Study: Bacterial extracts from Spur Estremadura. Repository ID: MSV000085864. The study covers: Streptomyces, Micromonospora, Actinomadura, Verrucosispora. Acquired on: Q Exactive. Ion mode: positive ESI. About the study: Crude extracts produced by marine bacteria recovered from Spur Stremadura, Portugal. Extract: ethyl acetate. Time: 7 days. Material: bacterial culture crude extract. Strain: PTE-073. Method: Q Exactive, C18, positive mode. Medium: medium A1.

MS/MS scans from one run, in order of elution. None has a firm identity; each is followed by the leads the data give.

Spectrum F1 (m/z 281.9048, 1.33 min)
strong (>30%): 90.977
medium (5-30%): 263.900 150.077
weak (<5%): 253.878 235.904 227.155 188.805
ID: Likely inorganic or metal-containing ion.

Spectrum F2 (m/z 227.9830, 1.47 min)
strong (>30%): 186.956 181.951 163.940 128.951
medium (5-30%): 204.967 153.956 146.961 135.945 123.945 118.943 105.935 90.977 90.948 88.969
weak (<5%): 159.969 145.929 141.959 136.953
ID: Likely inorganic or metal-containing ion.

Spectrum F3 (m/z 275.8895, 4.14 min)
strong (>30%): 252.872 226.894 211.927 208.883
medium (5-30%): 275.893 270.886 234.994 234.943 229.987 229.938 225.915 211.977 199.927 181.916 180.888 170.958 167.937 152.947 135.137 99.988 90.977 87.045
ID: Likely inorganic or metal-containing ion.

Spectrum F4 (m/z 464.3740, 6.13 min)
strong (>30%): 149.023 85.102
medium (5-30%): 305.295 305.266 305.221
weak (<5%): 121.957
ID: Likely formula C28H46O4 ([M+NH4]+, ion C28H50NO4+). Likely class: Benzene and substituted derivatives.
Assigned peaks: 149.023: C8H5O3+; 85.102: C6H13+
Possible structures for C28H46O4 [M+NH4]+ (probability): Didecyl phthalate, CCCCCCCCCCOC(=O)c1ccccc1C(=O)OCCCCCCCCCC, p=0.47; something else, p=0.53

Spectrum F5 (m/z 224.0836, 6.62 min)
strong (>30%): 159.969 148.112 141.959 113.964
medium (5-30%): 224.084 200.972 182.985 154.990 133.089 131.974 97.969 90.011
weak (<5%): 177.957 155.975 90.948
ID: Reads as iron adduct ion (FeC9H21ONa+).

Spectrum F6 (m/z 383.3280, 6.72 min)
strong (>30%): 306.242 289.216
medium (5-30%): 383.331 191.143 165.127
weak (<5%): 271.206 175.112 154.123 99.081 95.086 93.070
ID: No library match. Tentative formulas, best first: C22H43N2O3+, score 0.24.

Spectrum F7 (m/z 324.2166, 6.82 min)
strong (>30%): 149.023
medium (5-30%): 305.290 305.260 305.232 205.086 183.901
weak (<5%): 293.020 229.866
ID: Ion formula probably C18H30NO4+.
Assigned peaks: 149.023: C8H5O3+ (loss of C10H25NO)

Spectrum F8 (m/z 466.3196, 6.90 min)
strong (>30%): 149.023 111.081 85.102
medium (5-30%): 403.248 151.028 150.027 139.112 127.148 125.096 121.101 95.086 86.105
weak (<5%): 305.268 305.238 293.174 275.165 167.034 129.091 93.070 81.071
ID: Ion formula probably C26H44NO6+.
Assigned peaks: 403.248: C24H35O5+ (loss of C2H9NO); 305.268: C17H37O4+ (loss of C9H7NO2); 167.034: C8H7O4+; 149.023: C8H5O3+; 139.112: C9H15O+; 129.091: C7H13O2+; 127.148: C9H19+; 125.096: C8H13O+; 121.101: C9H13+; 111.081: C7H11O+; 95.086: C7H11+; 85.102: C6H13+

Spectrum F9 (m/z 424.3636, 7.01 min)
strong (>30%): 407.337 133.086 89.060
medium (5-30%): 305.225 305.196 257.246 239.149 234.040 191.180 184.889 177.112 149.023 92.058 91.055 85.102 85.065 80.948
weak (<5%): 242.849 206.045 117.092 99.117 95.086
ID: Tentatively Laureth-5, CCCCCCCCCCCCOCCOCCOCCOCCOCCO or a related isomer (C22H46O6, [M+NH4]+). Likely class: Organooxygen compounds.
Assigned peaks: 407.337: C22H47O6+ (loss of NH3); 239.149: C10H23O6+ (loss of C12H27N); 191.180: C14H23+; 99.117: C7H15+; 95.086: C7H11+; 91.055: C7H7+; 85.102: C6H13+; 85.065: C5H9O+
Possible structures for C22H46O6 [M+NH4]+ (probability): Laureth-5, CCCCCCCCCCCCOCCOCCOCCOCCOCCO, p=0.64; something else, p=0.36

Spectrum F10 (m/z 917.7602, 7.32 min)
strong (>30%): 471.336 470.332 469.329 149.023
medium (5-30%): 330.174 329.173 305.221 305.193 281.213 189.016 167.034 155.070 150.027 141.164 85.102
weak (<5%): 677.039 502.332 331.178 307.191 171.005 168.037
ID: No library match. No formula scored well. Small ions: 155.070 C8H11O3+, 141.164 C10H21+, 85.102 C6H13+.

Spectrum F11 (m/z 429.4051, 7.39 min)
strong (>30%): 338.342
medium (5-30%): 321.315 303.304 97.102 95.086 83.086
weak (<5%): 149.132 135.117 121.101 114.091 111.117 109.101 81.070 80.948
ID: Ion formula probably C25H53N2O3+.
Assigned peaks: 338.342: C22H44NO+ (loss of C3H9NO2); 321.315: C22H41O+ (loss of C3H12N2O2); 303.304: C22H39+ (loss of C3H14N2O3); 135.117: C10H15+; 109.101: C8H13+; 97.102: C7H13+; 95.086: C7H11+; 83.086: C6H11+; 81.070: C6H9+

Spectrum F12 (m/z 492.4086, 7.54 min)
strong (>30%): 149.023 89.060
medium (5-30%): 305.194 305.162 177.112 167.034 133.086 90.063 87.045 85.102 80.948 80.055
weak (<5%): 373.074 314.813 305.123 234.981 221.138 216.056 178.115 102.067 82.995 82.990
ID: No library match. No formula scored well. Small ions: 133.086 C6H13O3+, 89.060 C4H9O2+, 87.045 C4H7O2+, 85.102 C6H13+. Possible markers: 133.086 (polyethylene glycol unit), 89.060 (polyethylene glycol unit).

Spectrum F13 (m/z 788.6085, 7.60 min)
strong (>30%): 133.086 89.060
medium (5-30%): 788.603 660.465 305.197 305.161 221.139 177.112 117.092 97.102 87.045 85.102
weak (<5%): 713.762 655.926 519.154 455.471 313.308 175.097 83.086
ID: Tentatively CCCCCCCCCCCCCCCCOCCOCCOCCOCCOCCOCCOCCOCCOCCOCCOCCOCCO or a related isomer (C40H82O13, [M+NH4]+). Likely class: Organooxygen compounds.
Assigned peaks: 788.603: C40H86NO13+ (precursor); 305.197: C15H29O6+; 305.161: C14H25O7+; 221.139: C10H21O5+; 177.112: C8H17O4+; 175.097: C8H15O4+; 133.086: C6H13O3+; 117.092: C6H13O2+; 97.102: C7H13+; 89.060: C4H9O2+; 87.045: C4H7O2+; 85.102: C6H13+; 83.086: C6H11+
Possible structures for C40H82O13 [M+NH4]+ (probability): CCCCCCCCCCCCCCCCOCCOCCOCCOCCOCCOCCOCCOCCOCCOCCOCCOCCO, p=0.38; CCCCCCCCC(CCCCCC)COCCOCCOCCOCCOCCOCCOCCOCCOCCOCCOCCOCCO, p=0.05; CCCCCCCCCCCCC(CC)COCCOCCOCCOCCOCCOCCOCCOCCOCCOCCOCCOCCO, p=0.04; something else, p=0.53

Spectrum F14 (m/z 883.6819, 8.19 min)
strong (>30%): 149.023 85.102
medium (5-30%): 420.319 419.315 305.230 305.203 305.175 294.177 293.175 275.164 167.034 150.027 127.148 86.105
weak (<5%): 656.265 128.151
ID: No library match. No formula scored well. Small ions: 127.148 C9H19+, 85.102 C6H13+.

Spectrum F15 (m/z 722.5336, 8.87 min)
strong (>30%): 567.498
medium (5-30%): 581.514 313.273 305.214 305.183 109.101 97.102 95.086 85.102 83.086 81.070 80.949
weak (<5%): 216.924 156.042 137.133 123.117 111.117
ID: Ion formula probably C38H77NO9P+. Likely class: Glycerophospholipids.
Assigned peaks: 581.514: C36H69O5+ (loss of C2H8NO4P); 567.498: C35H67O5+ (loss of C3H10NO4P); 313.273: C19H37O3+; 123.117: C9H15+; 109.101: C8H13+; 97.102: C7H13+; 95.086: C7H11+; 85.102: C6H13+; 83.086: C6H11+; 81.070: C6H9+

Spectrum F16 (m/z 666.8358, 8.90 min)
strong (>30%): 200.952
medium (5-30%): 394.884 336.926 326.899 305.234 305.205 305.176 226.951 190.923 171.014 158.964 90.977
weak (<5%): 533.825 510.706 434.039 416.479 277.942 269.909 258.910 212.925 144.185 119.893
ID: Likely inorganic or metal-containing ion.

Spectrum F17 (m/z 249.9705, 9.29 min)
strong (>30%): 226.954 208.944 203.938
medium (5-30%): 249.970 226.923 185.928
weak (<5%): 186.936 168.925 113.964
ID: Likely inorganic or metal-containing ion.
